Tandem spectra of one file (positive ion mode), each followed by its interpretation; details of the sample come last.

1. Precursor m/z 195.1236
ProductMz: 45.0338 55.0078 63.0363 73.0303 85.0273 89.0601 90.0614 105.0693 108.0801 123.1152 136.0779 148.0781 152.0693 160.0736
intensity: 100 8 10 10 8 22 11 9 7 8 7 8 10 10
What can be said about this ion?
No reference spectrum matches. No formula scored well. Fragments with one fitting formula: 108.0801 C7H10N+, 89.0601 C4H9O2+, 45.0338 C2H5O+. RT = 23.7 min

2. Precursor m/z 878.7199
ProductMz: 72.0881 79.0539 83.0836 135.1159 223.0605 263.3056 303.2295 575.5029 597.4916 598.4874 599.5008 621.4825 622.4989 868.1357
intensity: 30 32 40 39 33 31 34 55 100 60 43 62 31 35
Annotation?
Tentative composition C56H96NO6+. RT = 21.1 min

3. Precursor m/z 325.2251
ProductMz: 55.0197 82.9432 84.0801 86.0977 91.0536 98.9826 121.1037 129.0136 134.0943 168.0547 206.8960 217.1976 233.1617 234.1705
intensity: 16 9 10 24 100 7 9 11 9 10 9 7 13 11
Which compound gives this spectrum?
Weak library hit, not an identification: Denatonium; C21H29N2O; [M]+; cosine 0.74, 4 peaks. No formula scored well. Fragments with one fitting formula: 91.0536 C7H7+, 84.0801 C5H10N+. RT = 7.0 min

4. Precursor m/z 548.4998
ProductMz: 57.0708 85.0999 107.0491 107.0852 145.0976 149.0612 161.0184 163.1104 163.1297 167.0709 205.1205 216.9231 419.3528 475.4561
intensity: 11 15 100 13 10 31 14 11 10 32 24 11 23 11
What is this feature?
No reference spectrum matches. No formula scored well. Fragments with one fitting formula: 107.0852 C8H11+, 107.0491 C7H7O+. RT = 24.5 min

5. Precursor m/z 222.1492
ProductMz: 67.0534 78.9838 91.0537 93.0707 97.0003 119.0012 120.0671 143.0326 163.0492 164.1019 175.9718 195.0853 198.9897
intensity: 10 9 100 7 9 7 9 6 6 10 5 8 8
assignment: [C5H7+] - [C7H7+] [C7H9+] - - - - - - - - -
What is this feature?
The ion is C13H20NO2+. This scan alone may not settle the call. RT = 11.0 min

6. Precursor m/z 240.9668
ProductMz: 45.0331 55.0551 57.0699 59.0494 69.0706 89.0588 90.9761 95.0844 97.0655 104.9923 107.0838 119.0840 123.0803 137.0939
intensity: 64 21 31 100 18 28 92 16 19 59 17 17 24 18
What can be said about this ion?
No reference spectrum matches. No formula scored well. RT = 24.4 min

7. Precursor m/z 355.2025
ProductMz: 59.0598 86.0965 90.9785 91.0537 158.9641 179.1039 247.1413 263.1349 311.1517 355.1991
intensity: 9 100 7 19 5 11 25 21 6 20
assignment: [C2H7N2+] [C5H12N+] - [C7H7+] - - - - - [C21H27N2O3+ precursor]
Identity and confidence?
Tentative composition C21H27N2O3+. This scan alone may not settle the call. RT = 5.3 min

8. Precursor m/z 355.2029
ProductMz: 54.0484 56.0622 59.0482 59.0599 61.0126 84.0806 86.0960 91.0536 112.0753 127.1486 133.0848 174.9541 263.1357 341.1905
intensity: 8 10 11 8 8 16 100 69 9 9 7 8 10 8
assignment: - - [C3H7O+] [C2H7N2+] - [C5H10N+] [C5H12N+] [C7H7+] [C6H10NO+] [C9H19+] - - - -
What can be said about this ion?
The ion is C21H27N2O3+. This scan alone may not settle the call. RT = 14.9 min

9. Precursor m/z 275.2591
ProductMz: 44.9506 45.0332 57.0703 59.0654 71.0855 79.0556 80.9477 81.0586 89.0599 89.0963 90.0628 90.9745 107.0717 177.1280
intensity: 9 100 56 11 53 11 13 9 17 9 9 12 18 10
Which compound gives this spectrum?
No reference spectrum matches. No formula scored well. Fragments with one fitting formula: 89.0963 C5H13O+, 89.0599 C4H9O2+, 71.0855 C5H11+, 57.0703 C4H9+, 45.0332 C2H5O+. RT = 10.4 min

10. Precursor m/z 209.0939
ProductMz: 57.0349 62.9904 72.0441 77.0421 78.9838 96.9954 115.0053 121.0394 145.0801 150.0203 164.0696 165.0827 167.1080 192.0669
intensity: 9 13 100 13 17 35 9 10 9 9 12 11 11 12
assignment: - [CH3OS+] [C3H6NO+] [C3H9S+] [CH3O2S+] [CH5O3S+] - - [C6H13N2S+ (CH2O2 + H2O lost)] - - - - -
Which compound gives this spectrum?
Likely formula C7H16N2O3S ([M+H]+, ion C7H17N2O3S+). This scan alone may not settle the call. RT = 4.5 min

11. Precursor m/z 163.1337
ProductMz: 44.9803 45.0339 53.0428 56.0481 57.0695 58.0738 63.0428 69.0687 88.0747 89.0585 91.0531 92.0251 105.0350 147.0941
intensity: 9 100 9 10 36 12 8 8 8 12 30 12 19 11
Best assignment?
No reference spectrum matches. No formula scored well. Fragments with one fitting formula: 57.0695 C4H9+, 45.0339 C2H5O+. RT = 25.0 min

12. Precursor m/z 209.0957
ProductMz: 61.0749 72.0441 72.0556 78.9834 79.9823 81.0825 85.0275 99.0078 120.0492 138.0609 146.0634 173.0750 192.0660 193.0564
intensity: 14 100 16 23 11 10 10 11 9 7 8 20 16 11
assignment: [C2H9N2+] [C3H6NO+] - - - - [C4H5O2+] [C4H3O3+] - - [C6H12NOS+ (CH5NO2 lost)] - - -
Which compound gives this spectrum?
Tentative composition C7H17N2O3S+. The call may need more than this one scan. RT = 7.7 min

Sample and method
Organism or sample type: Nepenthes x ventrata
Instrument: Bruker Daltonics maXis series
Method: diluted 1:10 injection, positive mode
Material: pitcher tissue
Extract: non-polar (MTBE)
Treatment: untreated (no prey)
Time: 0 h
Project: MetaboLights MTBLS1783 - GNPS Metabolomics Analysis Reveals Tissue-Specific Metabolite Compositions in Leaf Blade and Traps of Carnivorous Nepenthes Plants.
